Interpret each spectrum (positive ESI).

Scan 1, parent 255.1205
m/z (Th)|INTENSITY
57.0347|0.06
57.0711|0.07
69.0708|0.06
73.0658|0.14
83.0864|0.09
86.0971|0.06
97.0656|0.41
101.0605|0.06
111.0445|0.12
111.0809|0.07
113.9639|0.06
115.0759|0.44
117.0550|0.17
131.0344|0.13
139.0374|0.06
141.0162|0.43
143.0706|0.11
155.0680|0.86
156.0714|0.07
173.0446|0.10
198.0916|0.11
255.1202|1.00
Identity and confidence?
Fragments with one fitting formula: 117.0550 C5H9O3+, 101.0605 C5H9O2+, 97.0656 C6H9O+, 86.0971 C5H12N+, 83.0864 C6H11+, 73.0658 C4H9O+, 69.0708 C5H9+, 57.0711 C4H9+, 57.0347 C3H5O+. No confident formula. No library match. It comes off at 309 s.

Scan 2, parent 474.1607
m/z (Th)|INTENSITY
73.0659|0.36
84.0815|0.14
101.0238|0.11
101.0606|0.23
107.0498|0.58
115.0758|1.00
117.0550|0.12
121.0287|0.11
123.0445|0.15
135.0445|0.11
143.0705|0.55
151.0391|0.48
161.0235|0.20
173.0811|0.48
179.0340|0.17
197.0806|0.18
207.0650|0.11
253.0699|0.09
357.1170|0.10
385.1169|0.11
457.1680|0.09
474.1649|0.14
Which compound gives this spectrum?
Ranked ion formulas (unconfirmed): C20H28NO12+ 0.72. Assuming C20H28NO12+: fragment formulas: 357.1170 C16H21O9+, 207.0650 C11H11O4+, 197.0806 C10H13O4+, 179.0340 C9H7O4+, 173.0811 C8H13O4+, 161.0235 C9H5O3+, 151.0391 C8H7O3+, 135.0445 C8H7O2+, 123.0445 C7H7O2+, 121.0287 C7H5O2+, 117.0550 C5H9O3+, 115.0758 C6H11O2+, 107.0498 C7H7O+, 101.0606 C5H9O2+, 101.0238 C4H5O3+, 73.0659 C4H9O+. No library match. It comes off at 309 s.

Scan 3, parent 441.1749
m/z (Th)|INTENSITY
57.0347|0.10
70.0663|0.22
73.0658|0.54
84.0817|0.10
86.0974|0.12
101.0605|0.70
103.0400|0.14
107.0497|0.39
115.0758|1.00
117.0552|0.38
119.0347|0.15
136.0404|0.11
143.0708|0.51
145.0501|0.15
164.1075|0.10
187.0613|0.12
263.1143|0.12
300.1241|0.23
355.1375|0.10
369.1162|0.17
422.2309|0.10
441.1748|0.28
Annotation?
Fragments with one fitting formula: 117.0552 C5H9O3+, 103.0400 C4H7O3+, 101.0605 C5H9O2+, 86.0974 C5H12N+, 84.0817 C5H10N+, 73.0658 C4H9O+, 70.0663 C4H8N+, 57.0347 C3H5O+. No confident formula. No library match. It comes off at 315 s.

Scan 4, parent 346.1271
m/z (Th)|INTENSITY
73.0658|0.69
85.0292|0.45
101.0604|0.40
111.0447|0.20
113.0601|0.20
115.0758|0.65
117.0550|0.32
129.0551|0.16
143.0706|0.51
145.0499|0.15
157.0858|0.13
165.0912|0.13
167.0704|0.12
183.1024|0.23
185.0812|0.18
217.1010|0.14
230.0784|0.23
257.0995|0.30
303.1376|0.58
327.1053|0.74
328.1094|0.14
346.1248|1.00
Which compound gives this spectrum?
Fragments with one fitting formula: 117.0550 C5H9O3+, 85.0292 C4H5O2+, 73.0658 C4H9O+. No confident formula. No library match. It comes off at 312 s.

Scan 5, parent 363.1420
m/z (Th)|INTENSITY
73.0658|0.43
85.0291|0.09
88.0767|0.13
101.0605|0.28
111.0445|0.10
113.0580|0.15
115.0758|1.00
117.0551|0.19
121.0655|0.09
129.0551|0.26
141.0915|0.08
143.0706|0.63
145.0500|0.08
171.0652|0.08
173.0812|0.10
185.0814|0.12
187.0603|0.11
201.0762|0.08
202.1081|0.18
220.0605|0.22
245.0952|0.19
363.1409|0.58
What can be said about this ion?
Fragments with one fitting formula: 117.0551 C5H9O3+, 101.0605 C5H9O2+, 88.0767 C4H10NO+, 85.0291 C4H5O2+, 73.0658 C4H9O+. No confident formula. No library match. It comes off at 315 s.

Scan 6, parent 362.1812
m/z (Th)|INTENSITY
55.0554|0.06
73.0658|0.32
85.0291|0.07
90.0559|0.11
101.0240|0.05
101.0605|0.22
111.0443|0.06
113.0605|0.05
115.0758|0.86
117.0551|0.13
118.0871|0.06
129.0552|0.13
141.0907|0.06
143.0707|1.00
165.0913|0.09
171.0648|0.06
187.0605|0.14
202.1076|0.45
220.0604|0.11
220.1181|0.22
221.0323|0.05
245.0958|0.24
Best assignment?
Tentative composition C16H28NO8+. This ion alone may not settle the call. (p = 0.84). It comes off at 321 s.
Assigned peaks: m/z 55.0554 C4H7+; m/z 73.0658 C4H9O+; m/z 85.0291 C4H5O2+; m/z 90.0559 C3H8NO2+; m/z 101.0240 C4H5O3+; m/z 101.0605 C5H9O2+; m/z 111.0443 C6H7O2+; m/z 113.0605 C6H9O2+; m/z 115.0758 C6H11O2+; m/z 117.0551 C5H9O3+; m/z 118.0871 C5H12NO2+; m/z 129.0552 C6H9O3+; m/z 141.0907 C8H13O2+; m/z 165.0913 C10H13O2+; m/z 171.0648 C8H11O4+; m/z 187.0605 C8H11O5+; m/z 202.1076 C9H16NO4+; m/z 220.1181 C9H18NO5+

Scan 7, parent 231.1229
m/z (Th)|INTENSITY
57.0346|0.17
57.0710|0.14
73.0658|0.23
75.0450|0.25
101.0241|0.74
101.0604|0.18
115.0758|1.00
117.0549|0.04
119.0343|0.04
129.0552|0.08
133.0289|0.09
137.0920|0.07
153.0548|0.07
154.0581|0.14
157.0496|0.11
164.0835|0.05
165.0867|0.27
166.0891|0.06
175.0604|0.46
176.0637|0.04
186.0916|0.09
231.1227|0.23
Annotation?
Tentative composition C11H19O5+. A better scan would help confirm this. (p = 0.78). It comes off at 315 s.
Assigned peaks: m/z 57.0346 C3H5O+; m/z 57.0710 C4H9+; m/z 73.0658 C4H9O+; m/z 75.0450 C3H7O2+; m/z 101.0241 C4H5O3+; m/z 101.0604 C5H9O2+; m/z 115.0758 C6H11O2+; m/z 117.0549 C5H9O3+; m/z 129.0552 C6H9O3+; m/z 133.0289 C8H5O2+; m/z 153.0548 C8H9O3+; m/z 157.0496 C7H9O4+; m/z 175.0604 C7H11O5+; m/z 231.1227 C11H19O5+ (precursor)

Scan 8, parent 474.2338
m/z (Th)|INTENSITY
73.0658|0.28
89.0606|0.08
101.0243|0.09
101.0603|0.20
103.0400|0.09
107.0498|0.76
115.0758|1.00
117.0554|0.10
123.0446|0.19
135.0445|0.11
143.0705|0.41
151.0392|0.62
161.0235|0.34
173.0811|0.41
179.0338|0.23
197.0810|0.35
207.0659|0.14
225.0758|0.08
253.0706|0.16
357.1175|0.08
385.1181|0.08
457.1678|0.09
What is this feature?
Fragments with one fitting formula: 117.0554 C5H9O3+, 103.0400 C4H7O3+, 101.0243 C4H5O3+, 89.0606 C4H9O2+, 73.0658 C4H9O+. Ranked ion formulas (unconfirmed): C22H36NO10+ 0.50; C23H40NO5S2+ 0.10. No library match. It comes off at 313 s.

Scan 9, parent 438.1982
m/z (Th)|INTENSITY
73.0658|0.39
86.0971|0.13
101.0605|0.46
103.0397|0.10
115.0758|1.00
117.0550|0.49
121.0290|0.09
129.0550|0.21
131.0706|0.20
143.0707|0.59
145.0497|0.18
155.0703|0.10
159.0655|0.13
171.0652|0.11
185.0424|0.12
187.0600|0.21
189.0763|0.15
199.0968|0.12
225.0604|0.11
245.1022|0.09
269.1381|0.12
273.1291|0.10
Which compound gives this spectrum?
Ranked ion formulas (unconfirmed): C18H32NO11+ 0.63. Assuming C18H32NO11+: fragment formulas: 269.1381 C14H21O5+, 245.1022 C11H17O6+, 225.0604 C7H13O8+, 199.0968 C10H15O4+, 189.0763 C8H13O5+, 187.0600 C8H11O5+, 171.0652 C8H11O4+, 159.0655 C7H11O4+, 155.0703 C8H11O3+, 145.0497 C6H9O4+, 131.0706 C6H11O3+, 129.0550 C6H9O3+, 121.0290 C7H5O2+, 117.0550 C5H9O3+, 115.0758 C6H11O2+, 103.0397 C4H7O3+, 101.0605 C5H9O2+, 73.0658 C4H9O+. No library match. It comes off at 320 s.

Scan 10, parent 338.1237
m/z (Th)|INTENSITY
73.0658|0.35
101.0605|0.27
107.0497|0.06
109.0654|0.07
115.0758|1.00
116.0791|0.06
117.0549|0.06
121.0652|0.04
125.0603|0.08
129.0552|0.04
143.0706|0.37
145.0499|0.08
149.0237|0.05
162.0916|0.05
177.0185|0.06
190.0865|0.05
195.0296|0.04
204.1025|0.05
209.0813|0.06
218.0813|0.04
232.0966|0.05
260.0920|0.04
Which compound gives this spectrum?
Ranked ion formulas (unconfirmed): C16H20NO7+ 0.65. Assuming C16H20NO7+: main product ions: 232.0966 C13H14NO3+, 209.0813 C11H13O4+, 204.1025 C12H14NO2+, 190.0865 C11H12NO2+, 177.0185 C9H5O4+, 162.0916 C10H12NO+, 149.0237 C8H5O3+, 145.0499 C6H9O4+, 125.0603 C7H9O2+, 117.0549 C5H9O3+, 115.0758 C6H11O2+, 109.0654 C7H9O+, 107.0497 C7H7O+, 101.0605 C5H9O2+, 73.0658 C4H9O+. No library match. It comes off at 310 s.

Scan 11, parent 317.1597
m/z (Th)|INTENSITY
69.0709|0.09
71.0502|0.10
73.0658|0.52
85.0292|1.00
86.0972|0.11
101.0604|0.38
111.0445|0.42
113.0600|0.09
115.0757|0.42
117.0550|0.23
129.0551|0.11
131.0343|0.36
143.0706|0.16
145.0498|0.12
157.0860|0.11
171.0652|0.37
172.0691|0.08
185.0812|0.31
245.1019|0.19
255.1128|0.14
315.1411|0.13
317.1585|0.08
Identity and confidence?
Fragments with one fitting formula: 117.0550 C5H9O3+, 101.0604 C5H9O2+, 86.0972 C5H12N+, 85.0292 C4H5O2+, 73.0658 C4H9O+, 71.0502 C4H7O+, 69.0709 C5H9+. No confident formula. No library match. It comes off at 312 s.

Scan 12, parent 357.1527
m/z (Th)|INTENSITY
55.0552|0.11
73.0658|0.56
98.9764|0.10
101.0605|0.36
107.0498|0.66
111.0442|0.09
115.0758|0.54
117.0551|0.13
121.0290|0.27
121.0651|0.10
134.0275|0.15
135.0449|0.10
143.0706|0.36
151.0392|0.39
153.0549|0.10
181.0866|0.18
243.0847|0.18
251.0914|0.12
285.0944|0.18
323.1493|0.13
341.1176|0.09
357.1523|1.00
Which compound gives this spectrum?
Fragments with one fitting formula: 117.0551 C5H9O3+, 101.0605 C5H9O2+, 73.0658 C4H9O+, 55.0552 C4H7+. No confident formula. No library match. It comes off at 313 s.

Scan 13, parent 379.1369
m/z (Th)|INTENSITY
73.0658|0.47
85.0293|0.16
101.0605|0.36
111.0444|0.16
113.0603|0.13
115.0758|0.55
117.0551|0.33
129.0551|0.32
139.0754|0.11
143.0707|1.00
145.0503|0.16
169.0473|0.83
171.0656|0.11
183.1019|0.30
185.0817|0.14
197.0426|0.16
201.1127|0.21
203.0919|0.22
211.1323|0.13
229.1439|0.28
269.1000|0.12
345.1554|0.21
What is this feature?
Fragments with one fitting formula: 117.0551 C5H9O3+, 101.0605 C5H9O2+, 85.0293 C4H5O2+, 73.0658 C4H9O+. No confident formula. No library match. It comes off at 310 s.

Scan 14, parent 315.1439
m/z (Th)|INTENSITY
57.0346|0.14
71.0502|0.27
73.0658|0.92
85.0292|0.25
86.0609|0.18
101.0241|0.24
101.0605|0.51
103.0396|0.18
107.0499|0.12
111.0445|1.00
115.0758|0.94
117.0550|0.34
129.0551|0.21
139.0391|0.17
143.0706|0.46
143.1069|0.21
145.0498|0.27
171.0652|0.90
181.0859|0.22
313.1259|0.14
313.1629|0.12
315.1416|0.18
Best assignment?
Fragments with one fitting formula: 117.0550 C5H9O3+, 107.0499 C7H7O+, 103.0396 C4H7O3+, 101.0605 C5H9O2+, 101.0241 C4H5O3+, 86.0609 C4H8NO+, 85.0292 C4H5O2+, 73.0658 C4H9O+, 71.0502 C4H7O+, 57.0346 C3H5O+. No confident formula. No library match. It comes off at 320 s.

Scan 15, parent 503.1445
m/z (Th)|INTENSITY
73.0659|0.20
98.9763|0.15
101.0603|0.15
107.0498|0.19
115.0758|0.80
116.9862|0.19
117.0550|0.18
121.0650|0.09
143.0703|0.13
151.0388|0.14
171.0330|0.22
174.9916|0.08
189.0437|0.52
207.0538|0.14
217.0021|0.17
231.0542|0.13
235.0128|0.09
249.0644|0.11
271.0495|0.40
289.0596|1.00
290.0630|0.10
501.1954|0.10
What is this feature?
Fragments with one fitting formula: 117.0550 C5H9O3+, 73.0659 C4H9O+. No confident formula. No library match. It comes off at 315 s.

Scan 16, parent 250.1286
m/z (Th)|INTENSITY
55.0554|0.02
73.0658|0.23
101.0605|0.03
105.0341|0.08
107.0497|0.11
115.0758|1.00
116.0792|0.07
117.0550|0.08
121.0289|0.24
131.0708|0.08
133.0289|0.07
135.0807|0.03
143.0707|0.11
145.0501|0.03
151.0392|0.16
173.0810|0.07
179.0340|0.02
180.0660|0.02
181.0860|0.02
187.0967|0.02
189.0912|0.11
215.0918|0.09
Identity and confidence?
C10H20NO6+; most likely C10H16O6 as [M+NH4]+. No structure assigned. (p = 0.78). It comes off at 307 s.
Assigned peaks: m/z 73.0658 C4H9O+; m/z 105.0341 C7H5O+; m/z 107.0497 C7H7O+; m/z 115.0758 C6H11O2+; m/z 117.0550 C5H9O3+; m/z 121.0289 C7H5O2+; m/z 131.0708 C6H11O3+; m/z 133.0289 C8H5O2+; m/z 151.0392 C8H7O3+; m/z 173.0810 C8H13O4+; m/z 215.0918 C10H15O5+

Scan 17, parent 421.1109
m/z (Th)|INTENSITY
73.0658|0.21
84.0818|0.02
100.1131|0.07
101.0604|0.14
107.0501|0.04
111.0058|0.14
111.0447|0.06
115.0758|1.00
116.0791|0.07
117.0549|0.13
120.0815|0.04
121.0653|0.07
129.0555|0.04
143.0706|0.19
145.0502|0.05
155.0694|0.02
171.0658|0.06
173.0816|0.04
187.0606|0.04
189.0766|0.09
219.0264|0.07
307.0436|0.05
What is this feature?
Fragments with one fitting formula: 117.0549 C5H9O3+, 101.0604 C5H9O2+, 100.1131 C6H14N+, 73.0658 C4H9O+. No confident formula. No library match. It comes off at 314 s.

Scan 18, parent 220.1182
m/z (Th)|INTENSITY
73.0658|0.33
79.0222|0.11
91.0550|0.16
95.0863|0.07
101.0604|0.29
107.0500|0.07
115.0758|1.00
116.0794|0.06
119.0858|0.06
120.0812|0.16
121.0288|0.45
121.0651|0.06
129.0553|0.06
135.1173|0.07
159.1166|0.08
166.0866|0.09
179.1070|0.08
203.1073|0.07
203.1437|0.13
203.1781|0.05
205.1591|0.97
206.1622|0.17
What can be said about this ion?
Fragments with one fitting formula: 101.0604 C5H9O2+, 95.0863 C7H11+, 91.0550 C7H7+, 73.0658 C4H9O+. No confident formula. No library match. It comes off at 313 s.

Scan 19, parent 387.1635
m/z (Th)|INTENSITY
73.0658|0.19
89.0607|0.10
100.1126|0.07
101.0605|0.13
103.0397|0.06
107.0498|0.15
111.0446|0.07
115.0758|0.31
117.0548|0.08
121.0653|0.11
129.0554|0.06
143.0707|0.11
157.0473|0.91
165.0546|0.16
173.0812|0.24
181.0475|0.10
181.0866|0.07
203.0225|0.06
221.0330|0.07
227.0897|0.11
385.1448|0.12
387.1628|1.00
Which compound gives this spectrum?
Fragments with one fitting formula: 129.0554 C6H9O3+, 117.0548 C5H9O3+, 103.0397 C4H7O3+, 101.0605 C5H9O2+, 100.1126 C6H14N+, 89.0607 C4H9O2+, 73.0658 C4H9O+. No confident formula. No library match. It comes off at 320 s.

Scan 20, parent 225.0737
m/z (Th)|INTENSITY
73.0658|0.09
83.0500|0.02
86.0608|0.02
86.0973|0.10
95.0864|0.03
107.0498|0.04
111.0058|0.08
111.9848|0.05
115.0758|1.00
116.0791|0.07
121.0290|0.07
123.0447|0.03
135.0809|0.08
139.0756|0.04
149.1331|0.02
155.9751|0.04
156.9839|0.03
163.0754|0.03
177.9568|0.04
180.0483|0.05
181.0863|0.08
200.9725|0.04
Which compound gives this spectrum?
Fragments with one fitting formula: 73.0658 C4H9O+. No confident formula. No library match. It comes off at 317 s.

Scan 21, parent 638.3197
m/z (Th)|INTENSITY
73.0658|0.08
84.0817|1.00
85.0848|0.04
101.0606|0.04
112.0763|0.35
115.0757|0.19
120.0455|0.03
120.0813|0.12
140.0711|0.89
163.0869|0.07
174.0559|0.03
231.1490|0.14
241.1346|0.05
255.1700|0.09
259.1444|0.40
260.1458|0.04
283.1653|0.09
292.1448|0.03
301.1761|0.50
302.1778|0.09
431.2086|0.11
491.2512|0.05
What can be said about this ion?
Fragments with one fitting formula: 120.0813 C8H10N+, 84.0817 C5H10N+, 73.0658 C4H9O+. No confident formula. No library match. It comes off at 316 s.

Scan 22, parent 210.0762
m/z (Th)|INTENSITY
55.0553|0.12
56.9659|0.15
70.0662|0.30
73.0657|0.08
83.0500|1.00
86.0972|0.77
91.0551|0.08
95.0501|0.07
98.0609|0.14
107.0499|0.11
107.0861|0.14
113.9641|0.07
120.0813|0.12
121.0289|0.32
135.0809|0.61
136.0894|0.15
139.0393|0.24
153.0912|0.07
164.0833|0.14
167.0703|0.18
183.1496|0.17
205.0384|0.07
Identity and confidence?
C10H12NO4+; most likely C10H11NO4 as [M+H]+. No structure assigned. (p = 0.74). It comes off at 313 s.
Assigned peaks: m/z 55.0553 C4H7+; m/z 70.0662 C4H8N+; m/z 73.0657 C4H9O+; m/z 83.0500 C5H7O+; m/z 91.0551 C7H7+; m/z 95.0501 C6H7O+; m/z 98.0609 C5H8NO+; m/z 107.0499 C7H7O+; m/z 107.0861 C8H11+; m/z 120.0813 C8H10N+; m/z 121.0289 C7H5O2+; m/z 135.0809 C9H11O+; m/z 136.0894 C9H12O+•; m/z 139.0393 C7H7O3+; m/z 167.0703 C9H11O3+

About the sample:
Species: Fusarium fujikuroi
Acquired on: Q Exactive
Material: culture extract
Treatment: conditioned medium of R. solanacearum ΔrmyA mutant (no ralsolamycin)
Medium: high-nitrogen ICI medium (60 mM NH4NO3)
Project: Fusarium
Keywords: Co-Culture 10% ICI 100% ICI
Repository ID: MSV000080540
